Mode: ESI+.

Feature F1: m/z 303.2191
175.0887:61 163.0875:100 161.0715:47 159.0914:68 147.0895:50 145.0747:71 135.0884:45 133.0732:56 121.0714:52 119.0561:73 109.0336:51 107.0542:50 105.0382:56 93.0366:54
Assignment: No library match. No confident formula. RT 0.0 min.

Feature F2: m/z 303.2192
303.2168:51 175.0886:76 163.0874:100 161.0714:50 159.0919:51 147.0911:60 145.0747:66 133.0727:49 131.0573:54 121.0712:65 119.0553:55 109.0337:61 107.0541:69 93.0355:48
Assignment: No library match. No confident formula. RT 0.1 min.

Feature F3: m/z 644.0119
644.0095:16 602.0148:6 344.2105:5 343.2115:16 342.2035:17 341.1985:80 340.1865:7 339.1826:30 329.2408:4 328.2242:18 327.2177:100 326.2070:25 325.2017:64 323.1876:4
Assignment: Reads as inorganic or metal-containing ion. This scan alone may not settle the call. RT 0.1 min.

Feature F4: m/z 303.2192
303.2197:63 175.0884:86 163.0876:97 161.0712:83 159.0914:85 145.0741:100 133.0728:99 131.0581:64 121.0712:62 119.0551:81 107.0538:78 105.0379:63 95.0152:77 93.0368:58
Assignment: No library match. No confident formula. RT 0.1 min.

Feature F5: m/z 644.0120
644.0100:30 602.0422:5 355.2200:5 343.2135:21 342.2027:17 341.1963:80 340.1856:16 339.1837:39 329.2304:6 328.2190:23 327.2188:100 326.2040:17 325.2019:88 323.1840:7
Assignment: Reads as inorganic or metal-containing ion. This scan alone may not settle the call. RT 0.1 min.

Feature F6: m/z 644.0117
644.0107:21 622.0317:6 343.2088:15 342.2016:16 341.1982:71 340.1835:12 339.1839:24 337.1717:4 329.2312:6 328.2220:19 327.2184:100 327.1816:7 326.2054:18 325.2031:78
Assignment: Reads as inorganic or metal-containing ion. This scan alone may not settle the call. RT 0.2 min.

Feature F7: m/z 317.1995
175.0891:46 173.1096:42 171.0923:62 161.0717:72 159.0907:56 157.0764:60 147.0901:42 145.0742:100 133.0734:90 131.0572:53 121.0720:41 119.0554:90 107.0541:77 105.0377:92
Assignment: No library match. No confident formula. Fragments with one fitting formula: 171.0923 C11H11N2+. RT 0.2 min.

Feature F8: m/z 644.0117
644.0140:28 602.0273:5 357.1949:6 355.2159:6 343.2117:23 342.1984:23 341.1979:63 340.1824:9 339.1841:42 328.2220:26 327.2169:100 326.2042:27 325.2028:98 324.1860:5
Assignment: Reads as inorganic or metal-containing ion. This scan alone may not settle the call. RT 0.2 min.

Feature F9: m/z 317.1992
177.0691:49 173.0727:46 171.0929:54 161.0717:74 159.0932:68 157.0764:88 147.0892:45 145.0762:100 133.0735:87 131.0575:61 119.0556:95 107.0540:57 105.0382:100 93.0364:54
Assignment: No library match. No confident formula. RT 0.2 min.

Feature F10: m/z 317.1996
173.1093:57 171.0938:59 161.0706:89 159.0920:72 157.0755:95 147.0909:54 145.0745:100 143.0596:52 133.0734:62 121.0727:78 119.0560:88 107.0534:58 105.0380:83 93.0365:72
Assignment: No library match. No confident formula. RT 0.4 min.

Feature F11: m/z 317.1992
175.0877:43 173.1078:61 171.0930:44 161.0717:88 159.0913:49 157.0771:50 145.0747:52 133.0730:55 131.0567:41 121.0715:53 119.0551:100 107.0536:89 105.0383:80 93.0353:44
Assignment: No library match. No confident formula. RT 0.4 min.

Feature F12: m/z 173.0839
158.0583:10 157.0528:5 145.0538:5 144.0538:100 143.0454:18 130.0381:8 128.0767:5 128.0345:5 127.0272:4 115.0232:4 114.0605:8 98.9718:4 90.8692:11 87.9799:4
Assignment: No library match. No confident formula. RT 0.4 min.

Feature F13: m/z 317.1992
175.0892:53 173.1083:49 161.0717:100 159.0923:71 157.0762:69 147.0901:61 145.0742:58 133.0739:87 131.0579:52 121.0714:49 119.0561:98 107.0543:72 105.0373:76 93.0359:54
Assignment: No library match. No confident formula. RT 0.4 min.

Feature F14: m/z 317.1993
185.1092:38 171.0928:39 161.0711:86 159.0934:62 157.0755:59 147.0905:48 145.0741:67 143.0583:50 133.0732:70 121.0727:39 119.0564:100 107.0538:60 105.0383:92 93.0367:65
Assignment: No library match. No confident formula. RT 0.4 min.

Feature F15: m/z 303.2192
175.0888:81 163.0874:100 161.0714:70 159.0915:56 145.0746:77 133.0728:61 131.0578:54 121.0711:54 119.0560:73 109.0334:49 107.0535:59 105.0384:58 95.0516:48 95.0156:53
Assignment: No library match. No confident formula. RT 0.5 min.

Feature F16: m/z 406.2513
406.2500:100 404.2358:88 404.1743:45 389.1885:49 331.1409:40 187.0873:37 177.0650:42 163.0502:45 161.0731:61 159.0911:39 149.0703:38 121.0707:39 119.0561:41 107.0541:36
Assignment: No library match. No confident formula. RT 0.5 min.

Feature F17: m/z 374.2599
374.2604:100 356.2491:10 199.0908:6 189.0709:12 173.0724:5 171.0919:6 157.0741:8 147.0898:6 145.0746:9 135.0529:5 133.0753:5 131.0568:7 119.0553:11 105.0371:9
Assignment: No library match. No confident formula. Neutral losses: H2O to 356.2491. Fragments with one fitting formula: 171.0919 C11H11N2+. RT 0.5 min.

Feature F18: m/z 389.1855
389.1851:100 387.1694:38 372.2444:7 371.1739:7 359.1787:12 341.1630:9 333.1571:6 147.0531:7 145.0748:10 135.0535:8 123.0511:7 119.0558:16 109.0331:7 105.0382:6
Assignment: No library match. No confident formula. Neutral losses: H2O to 371.1739. RT 0.5 min.

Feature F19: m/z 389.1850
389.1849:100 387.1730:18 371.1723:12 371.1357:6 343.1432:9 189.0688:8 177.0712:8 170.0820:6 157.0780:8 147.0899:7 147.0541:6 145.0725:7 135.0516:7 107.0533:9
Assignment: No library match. No confident formula. Neutral losses: C2H6O to 343.1432. RT 0.6 min.

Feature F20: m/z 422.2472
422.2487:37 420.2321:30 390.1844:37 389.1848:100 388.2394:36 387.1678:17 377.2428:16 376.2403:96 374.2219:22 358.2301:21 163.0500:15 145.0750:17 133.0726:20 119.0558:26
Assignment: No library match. No confident formula. Neutral losses: CH2O2 to 376.2403, CH2O2 + H2O to 358.2301. RT 0.6 min.

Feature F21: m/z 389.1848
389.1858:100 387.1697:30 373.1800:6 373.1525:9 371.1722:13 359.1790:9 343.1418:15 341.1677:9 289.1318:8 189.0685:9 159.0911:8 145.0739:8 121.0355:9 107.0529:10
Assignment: Tentative composition C24H25N2O3+. Possibly formed in the source. RT 0.6 min.

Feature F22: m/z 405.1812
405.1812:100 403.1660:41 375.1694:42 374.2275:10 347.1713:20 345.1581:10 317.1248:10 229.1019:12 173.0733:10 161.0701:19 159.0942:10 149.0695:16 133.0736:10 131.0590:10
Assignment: Tentative composition C24H25N2O4+. This scan alone may not settle the call. RT 0.6 min.

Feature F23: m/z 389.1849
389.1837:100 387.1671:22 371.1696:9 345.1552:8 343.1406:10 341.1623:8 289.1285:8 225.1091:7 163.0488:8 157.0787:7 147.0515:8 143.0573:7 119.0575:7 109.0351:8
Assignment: Tentative composition C24H25N2O3+. Possibly formed in the source. RT 0.6 min.

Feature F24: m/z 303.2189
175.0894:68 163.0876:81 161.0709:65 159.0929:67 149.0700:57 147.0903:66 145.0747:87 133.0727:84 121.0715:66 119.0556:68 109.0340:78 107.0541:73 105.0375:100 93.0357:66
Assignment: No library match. No confident formula. RT 0.6 min.

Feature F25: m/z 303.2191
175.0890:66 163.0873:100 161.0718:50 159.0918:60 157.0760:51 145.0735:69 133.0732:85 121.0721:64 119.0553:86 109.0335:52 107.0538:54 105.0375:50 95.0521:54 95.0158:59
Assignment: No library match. No confident formula. RT 0.7 min.

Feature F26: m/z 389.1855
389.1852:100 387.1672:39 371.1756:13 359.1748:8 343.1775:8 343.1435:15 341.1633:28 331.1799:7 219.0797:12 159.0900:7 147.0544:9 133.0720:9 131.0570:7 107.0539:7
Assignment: Tentative composition C24H25N2O3+. Possibly formed in the source. RT 0.7 min.

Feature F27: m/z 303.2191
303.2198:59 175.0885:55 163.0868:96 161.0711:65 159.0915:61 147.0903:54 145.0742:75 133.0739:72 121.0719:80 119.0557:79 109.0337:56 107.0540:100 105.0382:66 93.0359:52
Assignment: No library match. No confident formula. RT 0.7 min.

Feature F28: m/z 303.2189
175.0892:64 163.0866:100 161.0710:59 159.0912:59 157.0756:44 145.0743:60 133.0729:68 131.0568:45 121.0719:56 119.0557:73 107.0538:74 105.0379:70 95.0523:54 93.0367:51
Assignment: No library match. No confident formula. RT 0.7 min.

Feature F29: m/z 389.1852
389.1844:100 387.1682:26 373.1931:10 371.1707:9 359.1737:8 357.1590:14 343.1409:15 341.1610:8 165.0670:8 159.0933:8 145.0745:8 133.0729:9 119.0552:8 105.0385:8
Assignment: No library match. No confident formula. Neutral losses: CH2O to 359.1737, CH4O to 357.1590. RT 0.8 min.

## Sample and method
Organism: Sarcophyton glaucum
Instrument: maXis
Study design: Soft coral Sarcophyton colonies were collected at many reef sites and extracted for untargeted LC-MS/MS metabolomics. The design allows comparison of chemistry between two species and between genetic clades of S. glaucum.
Sample: material: soft coral tissue, dried; latitude and longitude as deposited: 7.21 N, 134.38 E; extract: dichloromethane-methanol (1:1); genotype: clade D; method: C18 reverse phase, ESI positive, maXis
Data set: Sarcophyton coral samples from Palau
